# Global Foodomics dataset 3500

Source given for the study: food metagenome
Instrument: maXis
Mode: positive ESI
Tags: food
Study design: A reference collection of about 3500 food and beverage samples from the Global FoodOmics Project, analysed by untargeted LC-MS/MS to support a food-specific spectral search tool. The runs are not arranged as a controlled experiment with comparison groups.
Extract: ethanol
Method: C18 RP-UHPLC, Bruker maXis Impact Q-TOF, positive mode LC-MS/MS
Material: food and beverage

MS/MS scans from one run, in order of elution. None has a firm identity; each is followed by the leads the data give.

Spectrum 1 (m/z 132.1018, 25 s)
69.0702|114 [C5H9+ (loss of CH5NO2)] 84.0449|158 [C4H6NO+ (loss of C2H8O)] 86.0968|999 [C5H12N+ (loss of CH2O2)] 87.0441|85 [C4H7O2+ (loss of C2H7N)]
87.0987|51 119.0349|62
Interpretation: Tentatively Leucine, CC(C)CC(N)C(=O)O or a related isomer (C6H13NO2, [M+H]+). Class: Carboxylic acids and derivatives. Estimated probability 0.62.
Ranked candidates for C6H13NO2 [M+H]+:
Leucine, CC(C)CC(N)C(=O)O, p=0.62
Isoleucine, CCC(C)C(N)C(=O)O, p=0.05
not listed, p=0.33

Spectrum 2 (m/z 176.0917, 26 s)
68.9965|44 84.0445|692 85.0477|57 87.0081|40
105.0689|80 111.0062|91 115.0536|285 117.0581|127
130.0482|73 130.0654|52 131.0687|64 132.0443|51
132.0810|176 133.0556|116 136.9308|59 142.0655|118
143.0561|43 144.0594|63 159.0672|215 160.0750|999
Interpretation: Likely formula C7H13NO4 ([M+H]+, ion C7H14NO4+). Much of the strong signal is not assigned to this ion.

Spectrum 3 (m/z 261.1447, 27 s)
84.0431|227 84.0809|181 [C5H10N+] 86.0966|999 [C5H12N+] 98.9753|161
102.0541|146 [C4H8NO2+] 116.9851|53 130.0488|187 [C5H8NO3+] 148.0614|162
200.1242|106
Interpretation: Ion formula probably C11H21N2O5+. This scan alone may not settle the call. Estimated probability 0.84.

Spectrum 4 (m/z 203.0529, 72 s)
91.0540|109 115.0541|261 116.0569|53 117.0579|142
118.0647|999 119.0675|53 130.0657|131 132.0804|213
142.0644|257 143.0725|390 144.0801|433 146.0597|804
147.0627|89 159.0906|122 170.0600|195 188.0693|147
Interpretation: By mass alone: 130.0657 C9H8N+, 115.0541 C9H7+, 91.0540 C7H7+. No formula scored well. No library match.

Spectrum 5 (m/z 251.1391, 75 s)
117.0338|123 [C8H5O+] 135.0434|282 [C8H7O2+ (piece *C=Cc1ccc(O)c(O)c1)] 145.0289|201 163.0388|999 [C9H7O3+ caffeoyl acylium]
164.0422|44
Interpretation: Likely Caffeoyl putrescin, NCCCCNC(=O)C=Cc1ccc(O)c(O)c1 (C13H18N2O3, [M+H]+). Class: Cinnamic acids and derivatives. Estimated probability 0.88.
Ranked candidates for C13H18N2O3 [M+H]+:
Caffeoyl putrescin, NCCCCNC(=O)C=Cc1ccc(O)c(O)c1, p=0.88
not listed, p=0.12

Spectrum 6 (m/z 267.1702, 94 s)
89.0396|64 117.0343|175 137.0601|999 [C8H9O2+] 144.9803|50
145.0279|517 [C9H5O2+] 146.0330|52 149.0589|99 [C9H9O2+] 154.9414|69
177.0539|446 178.0574|55 179.0694|78 [C10H11O3+ (loss of C4H12N2)] 250.1434|173 [C14H20NO3+ (loss of NH3)]
Interpretation: Ion formula probably C14H23N2O3+. Estimated probability 0.68.
Ranked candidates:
COc1cc(CCC(=O)NCCCCN)ccc1O as [M+H]+, p=0.15
COc1cc(C=CC(=O)NCC(C)C)ccc1O as [M+NH4]+, p=0.13
N-butyl-3-(4-hydroxy-3-methoxyphenyl)prop-2-enamide, CCCCNC(=O)C=Cc1ccc(O)c(OC)c1 as [M+NH4]+, p=0.04
not listed, p=0.68

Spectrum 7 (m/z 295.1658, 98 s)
84.9589|64 86.0962|106 [C5H12N+] 120.0819|249 136.0611|999 [C4H10NO4+]
147.0440|50 [C9H7O2+] 165.0541|63 [C9H9O3+] 166.0862|50 [C9H12NO2+]
Interpretation: Tentatively H-Leu-Tyr-OH, CC(C)CC(N)C(=O)NC(Cc1ccc(O)cc1)C(=O)O or a related isomer (C15H22N2O4, [M+H]+). Class: Carboxylic acids and derivatives. This scan alone may not settle the call. Estimated probability 0.53.
Ranked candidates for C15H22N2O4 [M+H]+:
H-Leu-Tyr-OH, CC(C)CC(N)C(=O)NC(Cc1ccc(O)cc1)C(=O)O, p=0.53
Ile-Tyr, CCC(C)C(N)C(=O)NC(Cc1ccc(O)cc1)C(=O)O, p=0.08
not listed, p=0.39

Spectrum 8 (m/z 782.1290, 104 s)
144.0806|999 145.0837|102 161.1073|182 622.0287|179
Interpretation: By mass alone: 161.1073 C10H13N2+, 144.0806 C10H10N+. No formula scored well. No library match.

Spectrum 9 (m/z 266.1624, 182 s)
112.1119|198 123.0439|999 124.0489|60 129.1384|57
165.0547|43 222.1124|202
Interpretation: By mass alone: 129.1384 C7H17N2+, 112.1119 C7H14N+. No formula scored well. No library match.

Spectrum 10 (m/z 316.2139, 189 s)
81.0698|78 [C6H9+] 84.0819|112 86.0968|100 [C5H12N+] 98.0579|48
102.0920|999 [C5H12NO+] 110.0723|55 112.1115|62 [C7H14N+] 115.0392|66 [C5H7O3+]
123.1174|278 [C9H15+] 128.1084|170 129.1087|48 130.0638|55
140.0674|58 159.1132|325 222.1855|54 [C14H24NO+ (loss of C2H6O4)] 279.2434|58
314.2798|58
Interpretation: Likely formula C16H29NO5 ([M+H]+, ion C16H30NO5+). This scan alone may not settle the call. Estimated probability 0.76.

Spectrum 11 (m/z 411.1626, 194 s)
116.0160|51 136.0752|37 144.0125|69 159.0837|45
162.0213|102 203.0521|588 [C6H12NaO6+] 204.0541|59 231.0986|64 [C12H16NaO3+]
249.1100|36 [C12H18NaO4+] 409.1082|43 411.1625|999 [precursor]
Interpretation: Likely formula C18H28O9 ([M+Na]+, ion C18H28NaO9+). Estimated probability 0.82.

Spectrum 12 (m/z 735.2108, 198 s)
88.0406|56 185.0403|88 186.0436|48 376.1035|41
379.0994|999 [C16H20NaO9+] 380.1024|164 622.0296|128 644.0037|183
733.2842|198
Interpretation: Ion formula probably C32H40NaO18+. Estimated probability 0.70.

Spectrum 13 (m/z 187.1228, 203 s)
84.0801|49 [C5H10N+] 115.0527|40 117.0571|111 [C8H7N+•] 128.0598|197
129.0724|57 130.0642|121 [C9H8N+ (loss of C3H7N)] 132.9314|61 141.0731|48
142.0650|43 [C10H8N+ (loss of C2H7N)] 143.0729|772 [C10H9N+•] 144.0807|160 [C10H10N+ (loss of C2H5N)] 153.0680|43
154.0645|199 155.0720|264 [C11H9N+•] 156.0777|45 157.0869|69
158.0965|999 [C11H12N+ (loss of CH3N)] 159.1024|83 167.0718|72 168.0809|122
170.0959|414 [C12H12N+ (loss of NH3)] 171.0994|79
Interpretation: [M+H]+ of C12H14N2; best candidate, uncertain: Tetrahydroharman, CC1NCCc2c1[nH]c1ccccc21. Estimated probability 0.63.
Ranked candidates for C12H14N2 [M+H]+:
Tetrahydroharman, CC1NCCc2c1[nH]c1ccccc21, p=0.63
1-methyl-2,3,4,5-tetrahydro-1H-pyrido[4,3-b]indole, CC1NCCc2[nH]c3ccccc3c21, p=0.06
not listed, p=0.31

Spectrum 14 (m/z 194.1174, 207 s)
91.0532|51 [C7H7+] 93.0708|57 103.0539|277 [C8H7+ (loss of C3H9NO2)] 107.0503|188
120.0799|999 [C8H10N+ (loss of C3H6O2)] 121.0840|45 135.0446|273 [C8H7O2+ (loss of C3H9N)]
Interpretation: [M+H]+ of C11H15NO2; best candidate, uncertain: Ethyl L-phenylalanate, CCOC(=O)C(N)Cc1ccccc1. Class: Carboxylic acids and derivatives. Estimated probability 0.63.
Ranked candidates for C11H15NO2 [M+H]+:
Ethyl L-phenylalanate, CCOC(=O)C(N)Cc1ccccc1, p=0.63
not listed, p=0.37

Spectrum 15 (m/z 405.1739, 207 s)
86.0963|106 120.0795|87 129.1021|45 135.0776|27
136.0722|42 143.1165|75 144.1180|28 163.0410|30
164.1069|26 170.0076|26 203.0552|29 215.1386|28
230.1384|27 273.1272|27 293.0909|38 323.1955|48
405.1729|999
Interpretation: By mass alone: 170.0076 C6H4NO5+, 164.1069 C10H14NO+, 129.1021 C6H13N2O+, 86.0963 C5H12N+. Often a marker: 86.0963 (leucine or isoleucine immonium); isomers are possible. No formula scored well. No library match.
